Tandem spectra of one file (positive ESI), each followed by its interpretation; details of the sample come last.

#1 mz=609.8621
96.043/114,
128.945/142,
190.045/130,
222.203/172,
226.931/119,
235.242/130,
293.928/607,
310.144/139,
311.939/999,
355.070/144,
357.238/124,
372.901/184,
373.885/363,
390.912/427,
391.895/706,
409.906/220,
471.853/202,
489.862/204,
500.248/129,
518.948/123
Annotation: Likely inorganic or metal-containing ion. (p = 0.65). Eluted at 885 s. Energy setting: 35.

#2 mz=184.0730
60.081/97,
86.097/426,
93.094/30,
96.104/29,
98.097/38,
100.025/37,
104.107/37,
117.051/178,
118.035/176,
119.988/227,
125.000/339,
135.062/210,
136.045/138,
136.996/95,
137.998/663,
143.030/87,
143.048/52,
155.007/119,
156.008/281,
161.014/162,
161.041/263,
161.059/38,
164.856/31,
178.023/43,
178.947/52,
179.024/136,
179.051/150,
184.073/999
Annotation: Composition C5H15NO4P+; not identified further. A better scan would help confirm this. Some main peaks are unassigned, so the spectrum may be mixed. The spectrum may be mixed. Eluted at 895 s. Energy setting: 35.

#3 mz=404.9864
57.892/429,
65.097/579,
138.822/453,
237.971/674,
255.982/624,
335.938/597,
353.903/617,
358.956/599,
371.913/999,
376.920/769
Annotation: Likely inorganic or metal-containing ion. (p = 0.65). Eluted at 896 s. Energy setting: 35.

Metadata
Mass spectrometer: Q Exactive
Sample metadata: method: HILIC positive mode DDA; run type: pooled QC; material: Marine particulate matter; chromatography: HILIC; SeQuant ZIC- pHILIC (150 x 2.1mm,5um)
Dataset: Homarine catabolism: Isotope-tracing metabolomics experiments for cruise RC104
